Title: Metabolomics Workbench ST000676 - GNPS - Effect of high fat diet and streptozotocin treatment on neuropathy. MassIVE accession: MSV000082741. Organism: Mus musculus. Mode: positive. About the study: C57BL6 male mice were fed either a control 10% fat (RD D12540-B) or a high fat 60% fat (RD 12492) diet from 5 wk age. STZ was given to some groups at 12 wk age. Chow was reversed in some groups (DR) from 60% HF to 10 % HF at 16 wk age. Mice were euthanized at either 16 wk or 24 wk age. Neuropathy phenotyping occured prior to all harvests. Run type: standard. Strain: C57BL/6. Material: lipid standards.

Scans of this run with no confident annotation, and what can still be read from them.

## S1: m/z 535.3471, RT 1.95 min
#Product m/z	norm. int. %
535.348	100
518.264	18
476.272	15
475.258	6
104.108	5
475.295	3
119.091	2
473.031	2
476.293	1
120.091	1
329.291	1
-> Best ion formula, uncertain: C24H53N2NaO7P+. Another ion of the same compound would help confirm this.

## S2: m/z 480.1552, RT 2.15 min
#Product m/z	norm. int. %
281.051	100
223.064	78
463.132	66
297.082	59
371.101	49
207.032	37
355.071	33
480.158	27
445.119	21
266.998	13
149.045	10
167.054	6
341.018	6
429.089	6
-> Losses from the precursor: NH3 to 463.132, H2O + NH3 to 445.119.

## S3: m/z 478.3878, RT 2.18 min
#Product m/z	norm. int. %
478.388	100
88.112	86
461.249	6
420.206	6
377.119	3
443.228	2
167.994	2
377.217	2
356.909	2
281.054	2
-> Composition C29H52NO4+; not identified further. A better scan would help confirm this.

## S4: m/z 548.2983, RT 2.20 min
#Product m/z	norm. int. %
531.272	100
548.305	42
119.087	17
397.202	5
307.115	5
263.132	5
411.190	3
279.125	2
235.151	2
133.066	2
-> Main product ions: 531.272 C33H39O6+, 397.202 C24H29O5+, 119.087 C9H11+. C33H42NO6+; most likely C33H38O6 as [M+NH4]+. No structure assigned.

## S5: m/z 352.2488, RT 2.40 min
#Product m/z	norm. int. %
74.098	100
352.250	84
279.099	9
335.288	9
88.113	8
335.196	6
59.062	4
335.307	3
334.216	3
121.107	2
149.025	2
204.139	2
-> Composition C20H34NO4+; not identified further. A better scan would help confirm this.

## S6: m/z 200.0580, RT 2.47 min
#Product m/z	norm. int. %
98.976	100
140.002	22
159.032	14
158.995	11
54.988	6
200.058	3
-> Likely calcium adduct ion: CaC7H14NO3+.

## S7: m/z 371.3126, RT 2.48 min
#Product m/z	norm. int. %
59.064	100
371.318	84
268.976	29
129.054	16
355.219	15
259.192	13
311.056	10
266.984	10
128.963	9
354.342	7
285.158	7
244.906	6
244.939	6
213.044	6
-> Composition C22H43O4+; not identified further. A better scan would help confirm this.

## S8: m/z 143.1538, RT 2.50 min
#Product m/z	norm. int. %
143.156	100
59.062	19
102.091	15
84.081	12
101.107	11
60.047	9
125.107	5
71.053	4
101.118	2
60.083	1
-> Losses from the precursor: C3H6 to 101.107, C3H9N to 84.081. Small ions: 101.107 C5H13N2+, 84.081 C5H10N+.

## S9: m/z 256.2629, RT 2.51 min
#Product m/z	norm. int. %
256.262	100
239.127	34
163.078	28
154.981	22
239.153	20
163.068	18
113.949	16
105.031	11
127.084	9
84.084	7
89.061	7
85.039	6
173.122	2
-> Best ion formula, uncertain: C16H34NO+. Another ion of the same compound would help confirm this.

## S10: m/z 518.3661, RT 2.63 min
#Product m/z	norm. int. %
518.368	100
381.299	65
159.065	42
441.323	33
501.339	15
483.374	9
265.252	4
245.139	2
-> Fragments: 441.323 C25H45O6+, 381.299 C23H41O4+, 159.065 C7H11O4+. [M+NH4]+ of C27H48O8; a weak lead is 2,3-diacetyloxypropyl 12-acetyloxyoctadecanoate, CCCCCCC(CCCCCCCCCCC(=O)OCC(COC(C)=O)OC(C)=O)OC(C)=O or something close to it.
Chance of each structure for C27H48O8 [M+NH4]+: 0.39 2,3-diacetyloxypropyl 12-acetyloxyoctadecanoate, CCCCCCC(CCCCCCCCCCC(=O)OCC(COC(C)=O)OC(C)=O)OC(C)=O; 0.07 1,3-diacetyloxypropan-2-yl 12-acetyloxyoctadecanoate, CCCCCCC(CCCCCCCCCCC(=O)OC(COC(C)=O)COC(C)=O)OC(C)=O; 0.04 2,3-diacetyloxypropyl 10-acetyloxyoctadecanoate, CCCCCCCCC(CCCCCCCCC(=O)OCC(COC(C)=O)OC(C)=O)OC(C)=O; 0.50 other

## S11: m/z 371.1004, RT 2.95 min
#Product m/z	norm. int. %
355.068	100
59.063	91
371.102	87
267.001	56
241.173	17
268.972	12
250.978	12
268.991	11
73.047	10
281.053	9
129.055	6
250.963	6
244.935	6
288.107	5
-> Reads as siloxane background ion.

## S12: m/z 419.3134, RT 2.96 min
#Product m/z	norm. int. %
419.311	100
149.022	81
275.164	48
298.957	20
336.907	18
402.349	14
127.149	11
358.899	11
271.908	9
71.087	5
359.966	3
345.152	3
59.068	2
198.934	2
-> C26H43O4+; most likely C26H42O4 as [M+H]+. No structure assigned. Class: Benzene and substituted derivatives.
Chance of each structure for C26H42O4 [M+H]+: 0.23 Diisononyl phthalate, CC(C)CCCCCCOC(=O)c1ccccc1C(=O)OCCCCCCC(C)C; 0.05 bis(4,6-dimethylheptyl) benzene-1,2-dicarboxylate, CC(C)CC(C)CCCOC(=O)c1ccccc1C(=O)OCCCC(C)CC(C)C; 0.05 bis(4,5,5-trimethylhexyl) benzene-1,2-dicarboxylate, CC(CCCOC(=O)c1ccccc1C(=O)OCCCC(C)C(C)(C)C)C(C)(C)C; 0.03 bis(4,5-dimethylheptyl) benzene-1,2-dicarboxylate, CCC(C)C(C)CCCOC(=O)c1ccccc1C(=O)OCCCC(C)C(C)CC; 0.03 Octyl decyl phthalate, CCCCCCCCCCOC(=O)c1ccccc1C(=O)OCCCCCCCC; 0.61 other

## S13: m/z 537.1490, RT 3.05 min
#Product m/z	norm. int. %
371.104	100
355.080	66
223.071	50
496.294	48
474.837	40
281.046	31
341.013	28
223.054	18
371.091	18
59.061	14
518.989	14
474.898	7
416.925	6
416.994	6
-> Reads as siloxane background ion. A better scan would help confirm this.

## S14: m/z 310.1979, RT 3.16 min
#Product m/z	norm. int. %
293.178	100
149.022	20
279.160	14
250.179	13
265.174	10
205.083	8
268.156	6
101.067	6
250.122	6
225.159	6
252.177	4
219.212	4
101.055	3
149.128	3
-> Best ion formula, uncertain: C15H29NNaO4+.

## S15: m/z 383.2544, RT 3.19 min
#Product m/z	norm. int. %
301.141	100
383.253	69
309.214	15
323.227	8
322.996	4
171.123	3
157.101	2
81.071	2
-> Composition C20H40KO4+; not identified further. Another ion of the same compound would help confirm this.

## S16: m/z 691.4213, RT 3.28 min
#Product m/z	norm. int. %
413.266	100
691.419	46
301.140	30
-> Best ion formula, uncertain: C40H60NaO8+. A better scan would help confirm this.

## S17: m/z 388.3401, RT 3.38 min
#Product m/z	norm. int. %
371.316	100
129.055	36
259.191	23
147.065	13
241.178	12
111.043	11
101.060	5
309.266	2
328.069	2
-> Peaks explained: 371.316 C22H43O4+, 259.191 C14H27O4+, 147.065 C6H11O4+, 129.055 C6H9O3+, 111.043 C6H7O2+, 101.060 C5H9O2+. Likely Di(2-ethylhexyl) adipate, CCCCC(CC)COC(=O)CCCCC(=O)OCC(CC)CCCC (C22H42O4, [M+NH4]+). Class: Fatty Acyls.
Chance of each structure for C22H42O4 [M+NH4]+: 0.85 Di(2-ethylhexyl) adipate, CCCCC(CC)COC(=O)CCCCC(=O)OCC(CC)CCCC; 0.07 Dioctyl adipate, CCCCCCCCOC(=O)CCCCC(=O)OCCCCCCCC; 0.08 other

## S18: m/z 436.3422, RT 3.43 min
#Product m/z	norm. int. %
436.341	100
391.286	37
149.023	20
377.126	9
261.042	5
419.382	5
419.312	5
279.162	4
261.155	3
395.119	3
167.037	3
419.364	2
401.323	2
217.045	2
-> C26H46NO4+; most likely C26H42O4 as [M+NH4]+. No structure assigned. Class: Benzene and substituted derivatives. A better scan would help confirm this.

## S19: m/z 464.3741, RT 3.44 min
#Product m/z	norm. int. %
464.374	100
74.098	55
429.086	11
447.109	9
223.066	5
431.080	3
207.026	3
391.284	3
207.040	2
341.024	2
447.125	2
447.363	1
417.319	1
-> Best ion formula, uncertain: C28H50NO4+. A better scan would help confirm this.

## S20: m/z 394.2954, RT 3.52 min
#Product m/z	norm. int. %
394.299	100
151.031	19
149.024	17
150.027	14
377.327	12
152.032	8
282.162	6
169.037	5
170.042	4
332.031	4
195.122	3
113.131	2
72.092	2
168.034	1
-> Best ion formula, uncertain: C23H40NO4+. Another ion of the same compound would help confirm this.

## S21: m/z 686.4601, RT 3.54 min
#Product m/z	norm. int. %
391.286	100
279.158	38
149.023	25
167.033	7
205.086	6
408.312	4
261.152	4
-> Best ion formula, uncertain: C40H64NO8+. Another ion of the same compound would help confirm this.

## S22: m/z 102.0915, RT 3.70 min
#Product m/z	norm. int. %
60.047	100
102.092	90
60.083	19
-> Best ion formula, uncertain: C5H12NO+.

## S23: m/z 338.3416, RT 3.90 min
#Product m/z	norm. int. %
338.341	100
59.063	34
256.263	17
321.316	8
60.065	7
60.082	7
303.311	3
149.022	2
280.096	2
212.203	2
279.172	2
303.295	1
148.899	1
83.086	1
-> Fragment formulas: 321.316 C22H41O+, 256.263 C16H34NO+, 60.082 C3H10N+. Composition C22H44NO+; not identified further.

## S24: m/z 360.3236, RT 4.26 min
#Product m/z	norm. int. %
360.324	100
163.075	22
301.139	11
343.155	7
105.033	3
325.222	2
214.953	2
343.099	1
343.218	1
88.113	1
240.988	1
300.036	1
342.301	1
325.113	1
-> Composition C22H43NNaO+; not identified further. Another ion of the same compound would help confirm this.

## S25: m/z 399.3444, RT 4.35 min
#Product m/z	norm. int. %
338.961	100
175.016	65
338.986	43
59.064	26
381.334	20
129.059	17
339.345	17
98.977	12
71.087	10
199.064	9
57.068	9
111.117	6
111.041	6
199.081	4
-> Losses from the precursor: H2O to 381.334. Small ions: 111.117 C8H15+, 71.087 C5H11+, 57.068 C4H9+.

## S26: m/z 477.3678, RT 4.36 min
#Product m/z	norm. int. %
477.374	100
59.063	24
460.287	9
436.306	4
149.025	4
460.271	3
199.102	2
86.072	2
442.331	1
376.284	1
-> Best ion formula, uncertain: C28H49N2O4+. Another ion of the same compound would help confirm this.

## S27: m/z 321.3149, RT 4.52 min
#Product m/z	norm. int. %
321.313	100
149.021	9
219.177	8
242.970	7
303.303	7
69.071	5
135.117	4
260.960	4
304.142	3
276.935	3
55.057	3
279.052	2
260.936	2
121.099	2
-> Composition C22H41O+; not identified further. A better scan would help confirm this.

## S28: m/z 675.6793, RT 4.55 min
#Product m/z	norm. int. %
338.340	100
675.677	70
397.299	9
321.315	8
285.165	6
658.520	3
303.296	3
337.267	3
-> Best ion formula, uncertain: C44H87N2O2+. A better scan would help confirm this.

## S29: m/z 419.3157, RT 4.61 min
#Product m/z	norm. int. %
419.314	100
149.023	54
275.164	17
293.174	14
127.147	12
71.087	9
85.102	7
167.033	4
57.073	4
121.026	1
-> Fragment formulas: 293.174 C17H25O4+, 275.164 C17H23O3+, 149.023 C8H5O3+, 127.147 C9H19+, 85.102 C6H13+, 71.087 C5H11+. Likely Diisononyl phthalate, CC(C)CCCCCCOC(=O)c1ccccc1C(=O)OCCCCCCC(C)C or a close isomer (C26H42O4, [M+H]+).
Chance of each structure for C26H42O4 [M+H]+: 0.76 Diisononyl phthalate, CC(C)CCCCCCOC(=O)c1ccccc1C(=O)OCCCCCCC(C)C; 0.08 Bis(3,5,5-trimethylhexyl) phthalate, CC(CCOC(=O)c1ccccc1C(=O)OCCC(C)CC(C)(C)C)CC(C)(C)C; 0.16 other
